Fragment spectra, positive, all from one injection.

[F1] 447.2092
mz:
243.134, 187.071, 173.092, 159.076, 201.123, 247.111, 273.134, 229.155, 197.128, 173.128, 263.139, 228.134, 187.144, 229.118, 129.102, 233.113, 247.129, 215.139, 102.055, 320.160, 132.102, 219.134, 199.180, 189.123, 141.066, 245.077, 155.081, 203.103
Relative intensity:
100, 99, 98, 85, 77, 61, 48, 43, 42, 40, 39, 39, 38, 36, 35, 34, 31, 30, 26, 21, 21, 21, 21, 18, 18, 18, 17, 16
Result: By mass alone: 173.092 C7H13N2O3+, 159.076 C6H11N2O3+, 141.066 C6H9N2O2+, 102.055 C4H8NO2+. RT = 1.5 min

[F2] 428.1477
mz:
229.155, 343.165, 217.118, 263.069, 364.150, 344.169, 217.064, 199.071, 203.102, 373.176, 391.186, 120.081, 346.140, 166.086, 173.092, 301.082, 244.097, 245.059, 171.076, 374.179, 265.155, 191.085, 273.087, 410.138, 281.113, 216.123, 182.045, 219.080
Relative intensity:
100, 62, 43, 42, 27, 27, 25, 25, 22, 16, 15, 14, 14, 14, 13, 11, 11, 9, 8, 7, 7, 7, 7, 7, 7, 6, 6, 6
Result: Tentative composition C18H26N3O7S+. Confidence 0.57. RT = 1.6 min.
Ranked candidates for C18H25N3O7S [M+H]+: CS(=O)CCC(N)C(=O)NC(CC(=O)O)C(=O)NC(Cc1ccccc1)C(=O)O (in silico), p=10%; none of these, p=90%

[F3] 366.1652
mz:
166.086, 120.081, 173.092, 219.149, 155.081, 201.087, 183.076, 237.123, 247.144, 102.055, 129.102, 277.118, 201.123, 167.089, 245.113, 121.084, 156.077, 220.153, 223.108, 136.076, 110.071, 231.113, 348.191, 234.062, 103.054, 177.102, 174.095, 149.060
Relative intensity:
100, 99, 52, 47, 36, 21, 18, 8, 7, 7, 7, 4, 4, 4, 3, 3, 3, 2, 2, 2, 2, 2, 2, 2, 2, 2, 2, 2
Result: Tentatively Glu-Ala-Phe, CC(NC(=O)C(N)CCC(=O)O)C(=O)NC(Cc1ccccc1)C(=O)O or a related isomer (C17H23N3O6, [M+H]+). Confidence 0.52. RT = 1.6 min.
Ranked candidates for C17H23N3O6 [M+H]+: Glu-Ala-Phe, CC(NC(=O)C(N)CCC(=O)O)C(=O)NC(Cc1ccccc1)C(=O)O, p=42%; none of these, p=58%

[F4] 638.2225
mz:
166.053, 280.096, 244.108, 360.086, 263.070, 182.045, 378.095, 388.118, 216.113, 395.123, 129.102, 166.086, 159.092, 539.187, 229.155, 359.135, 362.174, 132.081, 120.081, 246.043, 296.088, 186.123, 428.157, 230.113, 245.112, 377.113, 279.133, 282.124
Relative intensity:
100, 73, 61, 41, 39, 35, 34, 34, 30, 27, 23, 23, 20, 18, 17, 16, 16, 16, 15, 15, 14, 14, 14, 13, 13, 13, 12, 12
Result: By mass alone: 159.092 C10H11N2+, 132.081 C9H10N+, 120.081 C8H10N+. Commonly read as 159.092 (tryptophan immonium), 120.081 (phenylalanine immonium), though other structures fit. RT = 1.6 min

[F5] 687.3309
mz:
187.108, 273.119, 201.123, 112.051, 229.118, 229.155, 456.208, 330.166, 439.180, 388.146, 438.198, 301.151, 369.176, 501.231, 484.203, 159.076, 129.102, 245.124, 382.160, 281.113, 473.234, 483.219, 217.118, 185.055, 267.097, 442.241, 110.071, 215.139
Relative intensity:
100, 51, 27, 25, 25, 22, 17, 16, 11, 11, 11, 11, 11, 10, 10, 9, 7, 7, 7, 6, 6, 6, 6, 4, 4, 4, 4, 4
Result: By mass alone: 159.076 C6H11N2O3+, 112.051 C4H6N3O+. Formula candidates: C27H51N4O16+ (score 0.09, explains 97%). RT = 1.6 min

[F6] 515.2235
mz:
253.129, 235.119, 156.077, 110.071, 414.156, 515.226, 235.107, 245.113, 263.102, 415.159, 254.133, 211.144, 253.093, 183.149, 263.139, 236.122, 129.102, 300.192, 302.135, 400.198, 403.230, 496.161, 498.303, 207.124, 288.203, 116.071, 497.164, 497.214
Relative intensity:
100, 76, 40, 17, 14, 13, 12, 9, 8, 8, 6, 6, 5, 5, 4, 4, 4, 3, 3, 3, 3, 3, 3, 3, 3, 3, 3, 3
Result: Peaks explained: 263.102 C13H15N2O4+, 245.113 C10H17N2O5+, 235.107 C12H15N2O3+, 211.144 C11H19N2O2+, 156.077 C6H10N3O2+, 110.071 C5H8N3+. Likely formula C24H30N6O7 ([M+H]+, ion C24H31N6O7+). Confidence 0.82. RT = 1.5 min.
Ranked candidates for C24H30N6O7 [M+H]+: NC(CC(=O)O)C(=O)NC(Cc1ccccc1)C(=O)N1CCCC1C(=O)NC(Cc1cnc[nH]1)C(=O)O, p=35%; NC(Cc1ccccc1)C(=O)NC(CC(=O)O)C(=O)N1CCCC1C(=O)NC(Cc1cnc[nH]1)C(=O)O (in silico), p=5%; NC(CC(=O)O)C(=O)NC(Cc1ccccc1)C(=O)NC(Cc1cnc[nH]1)C(=O)N1CCCC1C(=O)O (in silico), p=3%; none of these, p=57%

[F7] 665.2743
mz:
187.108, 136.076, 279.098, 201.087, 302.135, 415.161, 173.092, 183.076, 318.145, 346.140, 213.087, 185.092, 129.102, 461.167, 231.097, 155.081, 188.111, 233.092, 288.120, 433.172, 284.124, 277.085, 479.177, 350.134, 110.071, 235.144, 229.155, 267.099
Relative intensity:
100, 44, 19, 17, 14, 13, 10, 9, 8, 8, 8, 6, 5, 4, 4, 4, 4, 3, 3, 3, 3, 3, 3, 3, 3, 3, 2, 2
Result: By mass alone: 173.092 C7H13N2O3+. Formula candidates: C32H45N2O11S+ (score 0.09, explains 100%). RT = 1.6 min

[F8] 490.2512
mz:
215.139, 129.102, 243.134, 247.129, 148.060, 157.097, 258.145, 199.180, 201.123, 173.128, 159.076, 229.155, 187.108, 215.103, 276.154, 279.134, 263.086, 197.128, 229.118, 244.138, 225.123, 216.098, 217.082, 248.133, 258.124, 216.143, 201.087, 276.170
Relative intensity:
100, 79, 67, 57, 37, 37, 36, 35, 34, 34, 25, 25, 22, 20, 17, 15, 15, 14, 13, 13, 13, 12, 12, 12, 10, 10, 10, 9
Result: By mass alone: 159.076 C6H11N2O3+. Formula candidates: C20H36N5O9+ (score 0.13, explains 97%). RT = 1.6 min

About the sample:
Species: Streptomyces sp.
Acquired on: Q Exactive
This injection: extract: methanol; time: 14 days; medium: ISP-2 agar; method: C18 reversed phase, positive mode DDA, Q Exactive; material: culture extract
Data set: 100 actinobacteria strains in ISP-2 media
